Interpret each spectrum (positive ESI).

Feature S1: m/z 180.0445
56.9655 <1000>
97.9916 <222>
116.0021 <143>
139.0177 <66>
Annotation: Likely calcium adduct ion: CaC6H10N3O+. Confidence 0.90. tR 461 s.

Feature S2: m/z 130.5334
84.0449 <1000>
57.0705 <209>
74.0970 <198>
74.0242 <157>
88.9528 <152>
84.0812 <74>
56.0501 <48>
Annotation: Unassigned. tR 447 s.

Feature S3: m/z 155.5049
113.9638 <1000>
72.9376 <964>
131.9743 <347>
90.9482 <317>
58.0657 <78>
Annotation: Likely inorganic or metal-containing ion. Confidence 0.80. tR 458 s.

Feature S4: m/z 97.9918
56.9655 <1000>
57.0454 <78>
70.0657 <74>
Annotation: Likely inorganic or metal-containing ion. Confidence 0.80. tR 448 s.

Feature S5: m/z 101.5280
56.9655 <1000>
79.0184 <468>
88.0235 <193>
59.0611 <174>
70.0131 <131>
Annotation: Unknown. tR 446 s.

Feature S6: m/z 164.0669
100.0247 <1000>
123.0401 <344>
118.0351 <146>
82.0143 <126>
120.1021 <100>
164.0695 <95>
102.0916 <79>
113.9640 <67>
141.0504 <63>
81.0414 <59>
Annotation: Likely magnesium adduct ion: MgC6H10N3O+. Confidence 0.56. tR 461 s.

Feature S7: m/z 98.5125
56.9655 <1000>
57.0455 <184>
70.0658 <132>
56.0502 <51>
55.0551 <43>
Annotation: Unassigned. tR 451 s.

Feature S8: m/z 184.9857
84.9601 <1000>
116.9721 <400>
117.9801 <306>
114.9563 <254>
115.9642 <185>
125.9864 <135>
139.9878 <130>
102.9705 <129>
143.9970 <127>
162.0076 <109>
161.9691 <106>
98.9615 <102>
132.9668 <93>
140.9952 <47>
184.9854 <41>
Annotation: Likely inorganic or metal-containing ion. Confidence 0.80. tR 458 s.

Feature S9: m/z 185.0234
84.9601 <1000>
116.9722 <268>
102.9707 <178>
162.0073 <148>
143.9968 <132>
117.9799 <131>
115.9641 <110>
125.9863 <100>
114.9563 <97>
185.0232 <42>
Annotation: Likely inorganic or metal-containing ion. Confidence 0.80. tR 446 s.

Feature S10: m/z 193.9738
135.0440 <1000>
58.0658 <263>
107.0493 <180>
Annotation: No annotation. tR 453 s.

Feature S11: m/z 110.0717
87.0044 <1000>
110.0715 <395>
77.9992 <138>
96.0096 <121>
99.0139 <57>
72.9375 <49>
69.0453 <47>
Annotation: C5H8N3+; most likely C5H7N3 as [M+H]+. No structure assigned. Some main peaks are unassigned, so the spectrum may be mixed. tR 445 s.

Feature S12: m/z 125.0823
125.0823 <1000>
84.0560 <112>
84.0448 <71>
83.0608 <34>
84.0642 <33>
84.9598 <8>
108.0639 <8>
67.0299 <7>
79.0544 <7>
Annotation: By mass alone: 84.0560 C3H6N3+, 84.0448 C4H6NO+, 83.0608 C4H7N2+, 79.0544 C6H7+, 67.0299 C3H3N2+. tR 447 s.

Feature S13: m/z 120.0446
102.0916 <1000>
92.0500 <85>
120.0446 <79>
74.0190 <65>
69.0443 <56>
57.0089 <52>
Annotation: By mass alone: 92.0500 C6H6N+. tR 445 s.

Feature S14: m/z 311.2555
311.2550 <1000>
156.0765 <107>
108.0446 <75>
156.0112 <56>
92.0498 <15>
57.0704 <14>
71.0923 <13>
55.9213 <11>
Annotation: Tentative composition C17H36NaO3+. This ion alone may not settle the call. tR 454 s.

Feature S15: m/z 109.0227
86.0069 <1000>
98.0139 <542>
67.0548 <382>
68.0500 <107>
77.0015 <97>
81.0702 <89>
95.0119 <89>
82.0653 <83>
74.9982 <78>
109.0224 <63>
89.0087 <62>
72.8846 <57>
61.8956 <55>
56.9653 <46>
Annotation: Not annotated. tR 448 s.

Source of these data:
Acquired on: Q Exactive Plus
Run details: run type: standard; extract: methanol/dichloromethane/ethyl acetate/acetonitrile 1:1:1:1; method: C18 reverse phase, positive mode, Q Exactive Plus
Project: Universtiy of Oklahoma USA soils 2019
Accession: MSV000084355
